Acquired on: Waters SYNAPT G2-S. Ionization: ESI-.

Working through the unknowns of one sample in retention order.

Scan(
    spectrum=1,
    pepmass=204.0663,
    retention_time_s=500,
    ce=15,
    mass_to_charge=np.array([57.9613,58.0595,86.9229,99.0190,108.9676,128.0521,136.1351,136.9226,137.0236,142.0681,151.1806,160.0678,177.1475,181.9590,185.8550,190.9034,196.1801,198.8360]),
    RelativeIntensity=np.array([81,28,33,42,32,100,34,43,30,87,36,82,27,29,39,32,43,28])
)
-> Ion formula probably C11H10NO3-. Much of the strong signal is not assigned to this ion.

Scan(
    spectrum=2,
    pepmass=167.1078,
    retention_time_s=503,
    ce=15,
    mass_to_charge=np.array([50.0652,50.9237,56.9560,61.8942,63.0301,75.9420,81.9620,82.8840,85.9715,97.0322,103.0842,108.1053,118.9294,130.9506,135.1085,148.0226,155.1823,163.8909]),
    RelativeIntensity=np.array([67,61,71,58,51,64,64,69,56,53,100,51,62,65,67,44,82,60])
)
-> Ion formula probably C10H15O2-. Much of the strong signal is not assigned to this ion.

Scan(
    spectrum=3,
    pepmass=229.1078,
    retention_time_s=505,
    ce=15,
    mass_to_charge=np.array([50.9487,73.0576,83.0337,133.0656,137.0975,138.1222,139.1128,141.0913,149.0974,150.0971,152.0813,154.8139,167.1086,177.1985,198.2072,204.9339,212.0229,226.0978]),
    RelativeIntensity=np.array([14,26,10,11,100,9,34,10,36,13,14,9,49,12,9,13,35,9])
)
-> Assigned ions: 167.1086 C10H15O2-, 137.0975 C9H13O-. Ion formula probably C11H17O5-.

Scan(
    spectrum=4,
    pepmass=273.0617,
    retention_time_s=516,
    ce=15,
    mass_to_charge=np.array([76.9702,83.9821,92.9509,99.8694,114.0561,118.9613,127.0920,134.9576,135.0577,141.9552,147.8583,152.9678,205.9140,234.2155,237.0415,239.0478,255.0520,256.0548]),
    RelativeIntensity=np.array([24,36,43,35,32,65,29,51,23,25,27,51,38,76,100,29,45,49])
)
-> Mass differences fit H2O to 255.0520, 2 H2O to 237.0415.
